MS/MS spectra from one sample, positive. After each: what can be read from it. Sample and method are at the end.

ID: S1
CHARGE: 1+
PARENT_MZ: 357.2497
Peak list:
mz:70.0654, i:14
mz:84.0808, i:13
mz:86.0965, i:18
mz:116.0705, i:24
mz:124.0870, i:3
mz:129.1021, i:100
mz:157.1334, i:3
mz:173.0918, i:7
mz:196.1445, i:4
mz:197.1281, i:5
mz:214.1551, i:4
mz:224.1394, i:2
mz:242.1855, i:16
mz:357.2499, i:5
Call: [M+H]+ of C17H32N4O4; a weak lead is Lys-Leu-Pro, CC(C)CC(NC(=O)C(N)CCCCN)C(=O)N1CCCC1C(=O)O or something close to it. Class: Carboxylic acids and derivatives. RT 1.7 min.
Structure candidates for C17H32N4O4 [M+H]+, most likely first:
Lys-Leu-Pro, CC(C)CC(NC(=O)C(N)CCCCN)C(=O)N1CCCC1C(=O)O 0.14
Lys-Ile-Pro, CCC(C)C(NC(=O)C(N)CCCCN)C(=O)N1CCCC1C(=O)O 0.14
other 0.72
Peak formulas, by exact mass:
357.2499 C17H33N4O4+ (precursor)
242.1855 C12H24N3O2+
197.1281 C10H17N2O2+
196.1445 C10H18N3O+
173.0918 C7H13N2O3+
129.1021 C6H13N2O+
116.0705 C5H10NO2+
86.0965 C5H12N+
84.0808 C5H10N+
70.0654 C4H8N+

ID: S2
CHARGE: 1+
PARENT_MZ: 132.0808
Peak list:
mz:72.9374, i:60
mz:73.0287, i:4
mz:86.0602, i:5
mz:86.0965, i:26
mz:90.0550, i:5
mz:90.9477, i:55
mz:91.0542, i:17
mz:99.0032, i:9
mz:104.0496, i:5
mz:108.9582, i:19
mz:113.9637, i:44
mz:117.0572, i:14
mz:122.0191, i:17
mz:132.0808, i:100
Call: Ion formula probably C9H10N+. Much of the strong signal is not assigned to this ion. RT 1.7 min.

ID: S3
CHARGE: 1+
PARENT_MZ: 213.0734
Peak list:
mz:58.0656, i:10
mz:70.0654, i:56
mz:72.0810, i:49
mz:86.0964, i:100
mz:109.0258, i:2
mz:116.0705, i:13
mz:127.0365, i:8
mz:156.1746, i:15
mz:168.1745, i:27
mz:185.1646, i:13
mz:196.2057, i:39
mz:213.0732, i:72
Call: Small ions: 70.0654 C4H8N+, 58.0656 C3H8N+. Commonly read as 70.0654 (proline immonium), though other structures fit. RT 1.7 min.

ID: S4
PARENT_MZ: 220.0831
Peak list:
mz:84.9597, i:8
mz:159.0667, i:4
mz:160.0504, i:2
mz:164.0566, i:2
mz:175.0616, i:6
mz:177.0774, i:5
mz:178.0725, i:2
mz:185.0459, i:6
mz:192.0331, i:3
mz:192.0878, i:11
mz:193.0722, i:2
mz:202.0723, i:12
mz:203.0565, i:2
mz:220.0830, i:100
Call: [M+H]+ of C9H9N5O2; a weak lead is 2-amino-6-propanoyl-3H-pteridin-4-one, CCC(=O)c1cnc2nc(N)[nH]c(=O)c2n1 or something close to it. RT 1.7 min.
Structure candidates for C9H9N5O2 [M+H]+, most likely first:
2-amino-6-propanoyl-3H-pteridin-4-one, CCC(=O)c1cnc2nc(N)[nH]c(=O)c2n1 0.45
Nc1nc2n[nH]c(CC#CCO)c2c(=O)[nH]1 0.07
other 0.48
Peak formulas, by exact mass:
220.0830 C9H10N5O2+ (precursor)
203.0565 C9H7N4O2+ (loss of NH3)
202.0723 C9H8N5O+ (loss of H2O)
193.0722 C8H9N4O2+ (loss of HCN)
192.0878 C8H10N5O+ (loss of CO)
185.0459 C9H5N4O+ (loss of H2O + NH3)
178.0725 C7H8N5O+ (loss of C2H2O)
177.0774 C8H9N4O+ (loss of HNCO)
175.0616 C8H7N4O+ (loss of CH3NO)
164.0566 C6H6N5O+ (loss of C3H4O)
160.0504 C8H6N3O+ (loss of CH4N2O)
159.0667 C8H7N4+ (loss of CH3NO2)

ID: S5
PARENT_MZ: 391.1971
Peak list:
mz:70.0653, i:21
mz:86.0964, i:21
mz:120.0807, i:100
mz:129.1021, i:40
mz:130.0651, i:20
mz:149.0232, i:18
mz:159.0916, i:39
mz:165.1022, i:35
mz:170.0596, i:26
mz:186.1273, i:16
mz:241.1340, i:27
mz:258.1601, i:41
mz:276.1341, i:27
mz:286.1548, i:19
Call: [M+H]+ of C19H26N4O5; a weak lead is Phe-Gln-Pro, NC(=O)CCC(NC(=O)C(N)Cc1ccccc1)C(=O)N1CCCC1C(=O)O or something close to it. This scan alone may not settle the call. RT 1.7 min.
Structure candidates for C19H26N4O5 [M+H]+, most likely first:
Phe-Gln-Pro, NC(=O)CCC(NC(=O)C(N)Cc1ccccc1)C(=O)N1CCCC1C(=O)O 0.62
other 0.38
Peak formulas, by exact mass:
286.1548 C16H20N3O2+
276.1341 C14H18N3O3+
258.1601 C15H20N3O+
241.1340 C15H17N2O+
186.1273 C13H16N+
170.0596 C11H8NO+
165.1022 C9H13N2O+
159.0916 C10H11N2+
149.0232 C8H5O3+
130.0651 C9H8N+
129.1021 C6H13N2O+
120.0807 C8H10N+
86.0964 C5H12N+
70.0653 C4H8N+

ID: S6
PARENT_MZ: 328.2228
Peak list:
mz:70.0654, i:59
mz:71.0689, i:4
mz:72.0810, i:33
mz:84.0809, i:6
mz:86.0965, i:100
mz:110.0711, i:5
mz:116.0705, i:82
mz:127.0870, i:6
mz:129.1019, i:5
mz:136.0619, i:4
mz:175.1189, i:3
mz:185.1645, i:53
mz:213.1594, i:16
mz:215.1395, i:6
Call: [M+H]+ of C16H29N3O4; a weak lead is Leu-Val-Pro, CC(C)CC(N)C(=O)NC(C(=O)N1CCCC1C(=O)O)C(C)C or something close to it. Class: Carboxylic acids and derivatives. RT 1.8 min.
Structure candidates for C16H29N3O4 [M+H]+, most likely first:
Ile-Val-Pro, CCC(C)C(N)C(=O)NC(C(=O)N1CCCC1C(=O)O)C(C)C 0.10
Val-Ile-Pro, CCC(C)C(NC(=O)C(N)C(C)C)C(=O)N1CCCC1C(=O)O 0.08
Leu-Val-Pro, CC(C)CC(N)C(=O)NC(C(=O)N1CCCC1C(=O)O)C(C)C 0.06
Val-Leu-Pro, CC(C)CC(NC(=O)C(N)C(C)C)C(=O)N1CCCC1C(=O)O 0.04
other 0.72
Peak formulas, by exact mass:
215.1395 C10H19N2O3+
213.1594 C11H21N2O2+
185.1645 C10H21N2O+
129.1019 C6H13N2O+
127.0870 C6H11N2O+
116.0705 C5H10NO2+
110.0711 C5H8N3+
86.0965 C5H12N+
84.0809 C5H10N+
72.0810 C4H10N+
70.0654 C4H8N+

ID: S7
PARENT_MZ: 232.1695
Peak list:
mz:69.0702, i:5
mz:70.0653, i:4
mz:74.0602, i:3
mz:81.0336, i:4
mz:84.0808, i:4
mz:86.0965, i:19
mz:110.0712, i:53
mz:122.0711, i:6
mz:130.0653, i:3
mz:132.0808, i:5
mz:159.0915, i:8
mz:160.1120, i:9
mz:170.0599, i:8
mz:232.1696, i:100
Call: Ion formula probably C15H22NO+. RT 1.8 min.

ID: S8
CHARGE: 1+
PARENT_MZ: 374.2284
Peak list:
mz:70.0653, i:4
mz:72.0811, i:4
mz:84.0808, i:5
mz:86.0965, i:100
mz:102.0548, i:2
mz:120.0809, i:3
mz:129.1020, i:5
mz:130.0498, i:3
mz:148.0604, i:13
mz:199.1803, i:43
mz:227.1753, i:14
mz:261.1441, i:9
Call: [M+H]+ of C17H31N3O6; a weak lead is Ile-Ile-Glu, CCC(C)C(N)C(=O)NC(C(=O)NC(CCC(=O)O)C(=O)O)C(C)CC or something close to it. RT 1.8 min.
Structure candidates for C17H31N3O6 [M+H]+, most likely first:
Ile-Ile-Glu, CCC(C)C(N)C(=O)NC(C(=O)NC(CCC(=O)O)C(=O)O)C(C)CC 0.17
Leu-Leu-Glu, CC(C)CC(N)C(=O)NC(CC(C)C)C(=O)NC(CCC(=O)O)C(=O)O 0.10
Ile-Leu-Glu, CCC(C)C(N)C(=O)NC(CC(C)C)C(=O)NC(CCC(=O)O)C(=O)O 0.07
Leu-Ile-Glu, CCC(C)C(NC(=O)C(N)CC(C)C)C(=O)NC(CCC(=O)O)C(=O)O 0.05
other 0.61
Peak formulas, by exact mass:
261.1441 C11H21N2O5+
227.1753 C12H23N2O2+
199.1803 C11H23N2O+
148.0604 C5H10NO4+
129.1020 C6H13N2O+
86.0965 C5H12N+
84.0808 C5H10N+
70.0653 C4H8N+

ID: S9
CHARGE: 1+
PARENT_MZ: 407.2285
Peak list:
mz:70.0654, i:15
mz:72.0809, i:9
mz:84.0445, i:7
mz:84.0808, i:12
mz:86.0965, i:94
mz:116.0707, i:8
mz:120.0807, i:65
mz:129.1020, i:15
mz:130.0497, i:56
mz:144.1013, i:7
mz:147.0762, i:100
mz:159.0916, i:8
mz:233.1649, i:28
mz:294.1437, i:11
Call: [M+H]+ of C20H30N4O5; a weak lead is Leu-Phe-Gln, CC(C)CC(N)C(=O)NC(Cc1ccccc1)C(=O)NC(CCC(N)=O)C(=O)O or something close to it. Class: Polypeptides. RT 1.8 min.
Structure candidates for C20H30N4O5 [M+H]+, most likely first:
Leu-Phe-Gln, CC(C)CC(N)C(=O)NC(Cc1ccccc1)C(=O)NC(CCC(N)=O)C(=O)O 0.21
Ile-Phe-Gln, CCC(C)C(N)C(=O)NC(Cc1ccccc1)C(=O)NC(CCC(N)=O)C(=O)O 0.18
other 0.61
Peak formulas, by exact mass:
294.1437 C14H20N3O4+
233.1649 C14H21N2O+
159.0916 C10H11N2+
147.0762 C5H11N2O3+
144.1013 C7H14NO2+
130.0497 C5H8NO3+
129.1020 C6H13N2O+
120.0807 C8H10N+
116.0707 C5H10NO2+
86.0965 C5H12N+
84.0808 C5H10N+
84.0445 C4H6NO+
72.0809 C4H10N+
70.0654 C4H8N+

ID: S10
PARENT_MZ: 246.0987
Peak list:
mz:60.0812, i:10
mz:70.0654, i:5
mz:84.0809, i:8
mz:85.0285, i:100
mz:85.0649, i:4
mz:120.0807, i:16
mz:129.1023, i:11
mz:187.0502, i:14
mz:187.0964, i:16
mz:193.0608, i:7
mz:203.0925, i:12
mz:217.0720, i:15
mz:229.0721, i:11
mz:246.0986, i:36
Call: Neutral losses: NH3 to 229.0721, HNCO to 203.0925. Ranked ion formulas (unconfirmed): C11H12N5O2+ (78% of fragment height). The first would be C11H11N5O2 as [M+H]+. If C11H12N5O2+: fragment formulas: 229.0721 C11H9N4O2+, 217.0720 C10H9N4O2+, 203.0925 C10H11N4O+, 187.0502 C10H7N2O2+, 120.0807 C8H10N+, 85.0649 C5H9O+, 85.0285 C4H5O2+, 70.0654 C4H8N+. RT 1.8 min.

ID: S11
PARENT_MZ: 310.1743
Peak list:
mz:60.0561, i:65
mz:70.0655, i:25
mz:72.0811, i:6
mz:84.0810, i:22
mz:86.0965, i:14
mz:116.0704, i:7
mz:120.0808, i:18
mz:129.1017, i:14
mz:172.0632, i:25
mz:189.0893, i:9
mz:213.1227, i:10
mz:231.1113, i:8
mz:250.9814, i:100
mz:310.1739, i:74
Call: Small ions: 129.1017 C6H13N2O+, 120.0808 C8H10N+, 116.0704 C5H10NO2+, 86.0965 C5H12N+, 84.0810 C5H10N+, 72.0811 C4H10N+, 70.0655 C4H8N+. Commonly read as 120.0808 (phenylalanine immonium), 84.0810 (lysine or pipecolate immonium), 70.0655 (proline immonium), though other structures fit. RT 1.8 min.

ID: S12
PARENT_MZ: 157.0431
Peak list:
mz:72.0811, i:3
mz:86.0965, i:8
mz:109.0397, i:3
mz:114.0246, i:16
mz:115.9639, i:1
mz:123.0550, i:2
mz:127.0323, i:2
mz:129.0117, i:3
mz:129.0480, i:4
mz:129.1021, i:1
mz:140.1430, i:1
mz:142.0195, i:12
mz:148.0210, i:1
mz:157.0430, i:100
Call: Ion formula probably C6H9N2OS+. RT 1.8 min.
Structure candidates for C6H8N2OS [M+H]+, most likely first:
2-methoxy-3-methylsulfanylpyrazine, COc1nccnc1SC 0.06
5-methyl-2-methylsulfanyl-1H-imidazole-4-carbaldehyde, CSc1nc(C=O)c(C)[nH]1 0.04
3-methyl-2-methylsulfanylimidazole-4-carbaldehyde, CSc1ncc(C=O)n1C 0.03
other 0.87
Peak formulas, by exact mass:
157.0430 C6H9N2OS+ (precursor)
142.0195 C5H6N2OS+•
129.0480 C5H9N2S+ (loss of CO)
129.0117 C4H5N2OS+ (loss of C2H4)
127.0323 C5H7N2S+ (loss of CH2O)
123.0550 C6H7N2O+ (loss of H2S)
109.0397 C5H5N2O+ (loss of CH4S)

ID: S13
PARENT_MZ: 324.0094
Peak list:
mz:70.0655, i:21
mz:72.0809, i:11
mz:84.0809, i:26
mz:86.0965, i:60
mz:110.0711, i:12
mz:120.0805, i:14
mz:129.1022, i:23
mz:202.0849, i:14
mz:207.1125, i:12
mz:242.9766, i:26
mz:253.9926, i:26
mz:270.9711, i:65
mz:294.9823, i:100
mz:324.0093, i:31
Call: Ion C11H11BrN5O2+, likely [M+H]+ of C11H10BrN5O2; structure open. This scan alone may not settle the call. RT 1.8 min.
Structure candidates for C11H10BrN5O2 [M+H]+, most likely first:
10Z-Hymenialdisine, NC1=NC(=O)C(=C2CCNC(=O)c3[nH]c(Br)cc32)N1 0.38
Nc1nc(O)c(C2=CCNC(=O)c3[nH]cc(Br)c32)[nH]1 0.10
other 0.52
Peak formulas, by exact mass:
324.0093 C11H11BrN5O2+ (precursor)
294.9823 C10H8BrN4O2+ (loss of CH3N)
253.9926 C9H9BrN3O+ (loss of C2H2N2O)
242.9766 C8H8BrN2O2+ (loss of C3H3N3)
202.0849 C10H10N4O+•
120.0805 C8H10N+
110.0711 C5H8N3+
70.0655 C4H8N+

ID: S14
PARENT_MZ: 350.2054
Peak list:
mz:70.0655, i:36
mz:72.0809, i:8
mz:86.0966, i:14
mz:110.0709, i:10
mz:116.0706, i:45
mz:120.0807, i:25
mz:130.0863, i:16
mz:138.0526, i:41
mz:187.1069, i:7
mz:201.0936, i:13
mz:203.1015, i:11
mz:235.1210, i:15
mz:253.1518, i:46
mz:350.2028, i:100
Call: Ion C16H29N3NaO4+, likely [M+Na]+ of C16H29N3O4; structure open. RT 1.8 min.
Peak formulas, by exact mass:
350.2028 C16H29N3NaO4+ (precursor)
253.1518 C11H22N2NaO3+ (loss of C5H7NO)
203.1015 C8H15N2O4+
187.1069 C8H15N2O3+
138.0526 C5H9NNaO2+
130.0863 C6H12NO2+
120.0807 C8H10N+
116.0706 C5H10NO2+
110.0709 C5H8N3+
86.0966 C5H12N+
72.0809 C4H10N+
70.0655 C4H8N+

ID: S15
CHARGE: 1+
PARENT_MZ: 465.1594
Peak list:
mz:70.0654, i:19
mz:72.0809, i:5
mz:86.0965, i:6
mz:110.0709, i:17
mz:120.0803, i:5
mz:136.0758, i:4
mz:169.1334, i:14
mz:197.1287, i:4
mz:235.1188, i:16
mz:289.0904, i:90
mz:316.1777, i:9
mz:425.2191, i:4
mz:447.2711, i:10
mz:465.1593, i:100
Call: Small ions: 169.1334 C9H17N2O+, 120.0803 C8H10N+, 110.0709 C5H8N3+, 86.0965 C5H12N+, 72.0809 C4H10N+, 70.0654 C4H8N+. Commonly read as 110.0709 (histidine immonium), 70.0654 (proline immonium), though other structures fit. RT 1.9 min.

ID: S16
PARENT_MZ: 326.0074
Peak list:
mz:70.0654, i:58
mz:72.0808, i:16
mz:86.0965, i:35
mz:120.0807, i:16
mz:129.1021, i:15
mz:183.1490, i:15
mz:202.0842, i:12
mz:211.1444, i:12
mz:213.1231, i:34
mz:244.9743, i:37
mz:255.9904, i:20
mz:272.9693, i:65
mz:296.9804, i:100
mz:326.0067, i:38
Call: Small ions: 120.0807 C8H10N+, 86.0965 C5H12N+, 72.0808 C4H10N+, 70.0654 C4H8N+. Commonly read as 120.0807 (phenylalanine immonium), 86.0965 (leucine or isoleucine immonium), 70.0654 (proline immonium), though other structures fit. RT 1.9 min.

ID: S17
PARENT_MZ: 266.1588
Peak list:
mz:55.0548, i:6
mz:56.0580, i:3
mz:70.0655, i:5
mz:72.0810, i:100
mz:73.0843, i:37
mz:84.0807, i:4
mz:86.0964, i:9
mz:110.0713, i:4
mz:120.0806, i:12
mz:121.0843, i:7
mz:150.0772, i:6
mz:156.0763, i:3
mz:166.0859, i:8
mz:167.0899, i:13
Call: Small ions: 120.0806 C8H10N+, 86.0964 C5H12N+, 72.0810 C4H10N+, 70.0655 C4H8N+. RT 1.9 min.

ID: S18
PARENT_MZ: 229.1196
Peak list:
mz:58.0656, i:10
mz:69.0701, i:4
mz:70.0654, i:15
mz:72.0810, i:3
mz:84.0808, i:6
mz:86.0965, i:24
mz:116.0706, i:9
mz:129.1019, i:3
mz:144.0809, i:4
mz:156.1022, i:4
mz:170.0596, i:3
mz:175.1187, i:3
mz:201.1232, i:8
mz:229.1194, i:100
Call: Small ions: 156.1022 C8H14NO2+, 129.1019 C6H13N2O+, 116.0706 C5H10NO2+, 86.0965 C5H12N+, 84.0808 C5H10N+, 72.0810 C4H10N+, 70.0654 C4H8N+, 69.0701 C5H9+, 58.0656 C3H8N+. Commonly read as 86.0965 (leucine or isoleucine immonium), 84.0808 (lysine or pipecolate immonium), 70.0654 (proline immonium), though other structures fit. Ranked ion formulas (unconfirmed): C11H13N6+ (46% of fragment height). RT 1.9 min.

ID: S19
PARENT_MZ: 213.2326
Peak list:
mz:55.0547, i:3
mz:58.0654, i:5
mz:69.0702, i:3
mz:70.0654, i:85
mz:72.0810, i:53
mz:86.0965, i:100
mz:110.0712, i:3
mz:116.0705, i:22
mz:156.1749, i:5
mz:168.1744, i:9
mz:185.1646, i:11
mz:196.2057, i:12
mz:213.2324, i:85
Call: [M+H]+ of C13H28N2; a weak lead is CCCCCC=CCCCNCCCN or something close to it. RT 2.0 min.
Structure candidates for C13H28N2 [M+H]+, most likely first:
CCCCCC=CCCCNCCCN 0.56
3-[(3R)-3-methylazecan-1-yl]propan-1-amine, CC1CCCCCCCN(CCCN)C1 0.06
other 0.38
Peak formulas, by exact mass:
213.2324 C13H29N2+ (precursor)
196.2057 C13H26N+ (loss of NH3)
168.1744 C11H22N+ (loss of C2H7N)
156.1749 C10H22N+ (loss of C3H7N)
86.0965 C5H12N+
72.0810 C4H10N+
70.0654 C4H8N+
58.0654 C3H8N+

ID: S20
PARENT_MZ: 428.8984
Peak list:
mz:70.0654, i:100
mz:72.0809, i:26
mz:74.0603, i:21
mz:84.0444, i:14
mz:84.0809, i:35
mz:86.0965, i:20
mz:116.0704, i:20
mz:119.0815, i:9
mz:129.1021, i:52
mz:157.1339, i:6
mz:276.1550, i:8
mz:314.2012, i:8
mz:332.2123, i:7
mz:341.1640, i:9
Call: Small ions: 157.1339 C8H17N2O+, 129.1021 C6H13N2O+, 119.0815 C4H11N2O2+, 116.0704 C5H10NO2+, 86.0965 C5H12N+, 84.0809 C5H10N+, 84.0444 C4H6NO+, 74.0603 C3H8NO+, 72.0809 C4H10N+, 70.0654 C4H8N+. Commonly read as 86.0965 (leucine or isoleucine immonium), 84.0809 (lysine or pipecolate immonium), 70.0654 (proline immonium), though other structures fit. RT 2.0 min.

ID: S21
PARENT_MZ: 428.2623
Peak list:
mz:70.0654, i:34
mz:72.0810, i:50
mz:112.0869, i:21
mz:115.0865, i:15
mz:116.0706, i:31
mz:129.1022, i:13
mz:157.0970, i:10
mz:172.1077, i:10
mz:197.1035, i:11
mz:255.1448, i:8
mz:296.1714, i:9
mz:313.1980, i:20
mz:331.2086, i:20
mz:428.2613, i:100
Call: Ion C18H34N7O5+, likely [M+H]+ of C18H33N7O5; structure open. RT 2.0 min.
Structure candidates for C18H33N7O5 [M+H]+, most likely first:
CC(C)C(N)C(=O)NCC(=O)NC(CCCNC(=N)N)C(=O)N1CCCC1C(=O)O (in silico) 0.10
other 0.90
Peak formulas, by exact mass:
428.2613 C18H34N7O5+ (precursor)
331.2086 C13H27N6O4+ (loss of C5H7NO)
313.1980 C13H25N6O3+
296.1714 C13H22N5O3+
255.1448 C11H19N4O3+
197.1035 C8H13N4O2+
172.1077 C7H14N3O2+
157.0970 C7H13N2O2+
129.1022 C6H13N2O+
116.0706 C5H10NO2+
115.0865 C5H11N2O+
112.0869 C5H10N3+
72.0810 C4H10N+
70.0654 C4H8N+

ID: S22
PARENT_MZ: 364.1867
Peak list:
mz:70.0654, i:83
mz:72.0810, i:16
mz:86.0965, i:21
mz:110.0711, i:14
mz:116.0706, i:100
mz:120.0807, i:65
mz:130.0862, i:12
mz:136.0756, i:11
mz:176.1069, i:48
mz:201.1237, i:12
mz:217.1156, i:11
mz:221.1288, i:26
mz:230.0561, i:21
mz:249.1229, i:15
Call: [M+H]+ of C18H25N3O5; a weak lead is Phe-Thr-Pro, CC(O)C(NC(=O)C(N)Cc1ccccc1)C(=O)N1CCCC1C(=O)O or something close to it. Class: Carboxylic acids and derivatives. RT 2.0 min.
Structure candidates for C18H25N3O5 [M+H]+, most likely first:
Phe-Thr-Pro, CC(O)C(NC(=O)C(N)Cc1ccccc1)C(=O)N1CCCC1C(=O)O 0.61
Thr-Phe-Pro, CC(O)C(N)C(=O)NC(Cc1ccccc1)C(=O)N1CCCC1C(=O)O 0.06
other 0.33
Peak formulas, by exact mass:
249.1229 C13H17N2O3+
221.1288 C12H17N2O2+
201.1237 C9H17N2O3+
176.1069 C11H14NO+
136.0756 C8H10NO+
130.0862 C6H12NO2+
120.0807 C8H10N+
116.0706 C5H10NO2+
110.0711 C5H8N3+
86.0965 C5H12N+
72.0810 C4H10N+
70.0654 C4H8N+

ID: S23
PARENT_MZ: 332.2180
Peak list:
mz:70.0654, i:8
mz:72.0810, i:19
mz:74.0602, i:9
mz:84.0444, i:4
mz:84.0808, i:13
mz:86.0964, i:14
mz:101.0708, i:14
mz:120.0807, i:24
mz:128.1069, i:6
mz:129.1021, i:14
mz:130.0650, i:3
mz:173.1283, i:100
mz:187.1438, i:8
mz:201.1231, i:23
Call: Ion C15H30N3O5+, likely [M+H]+ of C15H29N3O5; structure open. RT 2.1 min.
Structure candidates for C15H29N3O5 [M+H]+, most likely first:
Thr-Val-Leu, CC(C)CC(NC(=O)C(NC(=O)C(N)C(C)O)C(C)C)C(=O)O 0.20
Thr-Val-Ile, CCC(C)C(NC(=O)C(NC(=O)C(N)C(C)O)C(C)C)C(=O)O 0.14
other 0.66
Peak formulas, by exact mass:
201.1231 C9H17N2O3+
187.1438 C9H19N2O2+
173.1283 C8H17N2O2+
129.1021 C6H13N2O+
128.1069 C7H14NO+
120.0807 C8H10N+
101.0708 C4H9N2O+
86.0964 C5H12N+
84.0808 C5H10N+
84.0444 C4H6NO+
74.0602 C3H8NO+
72.0810 C4H10N+
70.0654 C4H8N+

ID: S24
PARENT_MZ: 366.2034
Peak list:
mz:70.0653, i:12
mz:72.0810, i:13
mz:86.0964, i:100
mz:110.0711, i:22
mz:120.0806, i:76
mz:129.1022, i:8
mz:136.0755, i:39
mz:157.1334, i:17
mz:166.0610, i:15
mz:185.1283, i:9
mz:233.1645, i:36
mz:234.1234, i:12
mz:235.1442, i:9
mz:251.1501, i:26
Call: [M+H]+ of C18H27N3O5; a weak lead is Phe-Leu-Ser, CC(C)CC(NC(=O)C(N)Cc1ccccc1)C(=O)NC(CO)C(=O)O or something close to it. Class: Polypeptides. RT 2.1 min.
Structure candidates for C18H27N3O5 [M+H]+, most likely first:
Phe-Ile-Ser, CCC(C)C(NC(=O)C(N)Cc1ccccc1)C(=O)NC(CO)C(=O)O 0.17
Phe-Leu-Ser, CC(C)CC(NC(=O)C(N)Cc1ccccc1)C(=O)NC(CO)C(=O)O 0.17
Leu-Phe-Ser, CC(C)CC(N)C(=O)NC(Cc1ccccc1)C(=O)NC(CO)C(=O)O 0.03
other 0.63
Peak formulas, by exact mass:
235.1442 C13H19N2O2+
234.1234 C12H16N3O2+
233.1645 C14H21N2O+
185.1283 C9H17N2O2+
166.0610 C7H8N3O2+
157.1334 C8H17N2O+
136.0755 C8H10NO+
129.1022 C6H13N2O+
120.0806 C8H10N+
110.0711 C5H8N3+
86.0964 C5H12N+
72.0810 C4H10N+
70.0653 C4H8N+

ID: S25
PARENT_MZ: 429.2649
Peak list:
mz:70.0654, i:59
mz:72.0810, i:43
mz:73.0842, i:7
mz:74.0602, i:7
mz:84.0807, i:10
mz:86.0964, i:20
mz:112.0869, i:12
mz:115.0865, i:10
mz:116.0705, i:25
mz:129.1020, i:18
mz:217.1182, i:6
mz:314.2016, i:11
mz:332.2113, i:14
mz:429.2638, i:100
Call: Small ions: 129.1020 C6H13N2O+, 116.0705 C5H10NO2+, 115.0865 C5H11N2O+, 112.0869 C5H10N3+, 86.0964 C5H12N+, 84.0807 C5H10N+, 74.0602 C3H8NO+, 72.0810 C4H10N+, 70.0654 C4H8N+. Commonly read as 86.0964 (leucine or isoleucine immonium), 84.0807 (lysine or pipecolate immonium), 70.0654 (proline immonium), though other structures fit. RT 2.1 min.

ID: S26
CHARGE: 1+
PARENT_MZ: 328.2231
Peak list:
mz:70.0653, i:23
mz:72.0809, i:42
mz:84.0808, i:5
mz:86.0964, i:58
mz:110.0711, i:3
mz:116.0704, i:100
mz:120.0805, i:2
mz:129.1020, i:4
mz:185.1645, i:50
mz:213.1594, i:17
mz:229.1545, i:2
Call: [M+H]+ of C16H29N3O4; a weak lead is Leu-Val-Pro, CC(C)CC(N)C(=O)NC(C(=O)N1CCCC1C(=O)O)C(C)C or something close to it. Class: Carboxylic acids and derivatives. RT 2.1 min.
Structure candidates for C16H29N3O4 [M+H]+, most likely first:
Ile-Val-Pro, CCC(C)C(N)C(=O)NC(C(=O)N1CCCC1C(=O)O)C(C)C 0.10
Val-Ile-Pro, CCC(C)C(NC(=O)C(N)C(C)C)C(=O)N1CCCC1C(=O)O 0.08
Leu-Val-Pro, CC(C)CC(N)C(=O)NC(C(=O)N1CCCC1C(=O)O)C(C)C 0.06
Val-Leu-Pro, CC(C)CC(NC(=O)C(N)C(C)C)C(=O)N1CCCC1C(=O)O 0.04
other 0.72
Peak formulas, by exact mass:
213.1594 C11H21N2O2+
185.1645 C10H21N2O+
116.0704 C5H10NO2+
86.0964 C5H12N+
84.0808 C5H10N+
72.0809 C4H10N+
70.0653 C4H8N+

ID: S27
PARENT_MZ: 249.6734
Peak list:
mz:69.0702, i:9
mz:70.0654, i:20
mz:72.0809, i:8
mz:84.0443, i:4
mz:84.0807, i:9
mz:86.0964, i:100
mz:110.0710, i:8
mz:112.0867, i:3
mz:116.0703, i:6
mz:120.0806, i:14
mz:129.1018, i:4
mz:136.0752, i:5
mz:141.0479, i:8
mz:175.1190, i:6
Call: No annotation. RT 2.1 min.

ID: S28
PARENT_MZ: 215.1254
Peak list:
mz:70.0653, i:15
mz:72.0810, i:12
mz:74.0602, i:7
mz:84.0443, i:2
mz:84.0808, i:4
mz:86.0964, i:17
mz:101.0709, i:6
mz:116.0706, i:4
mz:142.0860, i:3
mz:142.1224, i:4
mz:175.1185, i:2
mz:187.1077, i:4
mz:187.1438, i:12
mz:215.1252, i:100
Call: Small ions: 142.1224 C8H16NO+, 142.0860 C7H12NO2+, 86.0964 C5H12N+, 84.0808 C5H10N+, 72.0810 C4H10N+, 70.0653 C4H8N+. Commonly read as 86.0964 (leucine or isoleucine immonium), 84.0808 (lysine or pipecolate immonium), 70.0653 (proline immonium), though other structures fit. RT 2.2 min.

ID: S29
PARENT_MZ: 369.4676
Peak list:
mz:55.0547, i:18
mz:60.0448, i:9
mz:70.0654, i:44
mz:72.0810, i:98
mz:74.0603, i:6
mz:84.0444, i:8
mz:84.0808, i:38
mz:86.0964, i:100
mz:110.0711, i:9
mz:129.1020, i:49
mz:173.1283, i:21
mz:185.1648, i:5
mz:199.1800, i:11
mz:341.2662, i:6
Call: Small ions: 129.1020 C6H13N2O+, 110.0711 C5H8N3+, 86.0964 C5H12N+, 84.0808 C5H10N+, 84.0444 C4H6NO+, 74.0603 C3H8NO+, 72.0810 C4H10N+, 70.0654 C4H8N+, 60.0448 C2H6NO+, 55.0547 C4H7+. Commonly read as 86.0964 (leucine or isoleucine immonium), 84.0808 (lysine or pipecolate immonium), 70.0654 (proline immonium), though other structures fit. RT 2.2 min.

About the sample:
Source given for the study: environmental samples
Mass spectrometer: Q Exactive
Preparation in this study: Extraction in 7:3 MeOH:water (bulk) or 9:1 ethanol:water (swabs), Oasis HLB SPE, Vanquish UHPLC Kinetex C18, Q Exactive positive-mode DDA.
Method: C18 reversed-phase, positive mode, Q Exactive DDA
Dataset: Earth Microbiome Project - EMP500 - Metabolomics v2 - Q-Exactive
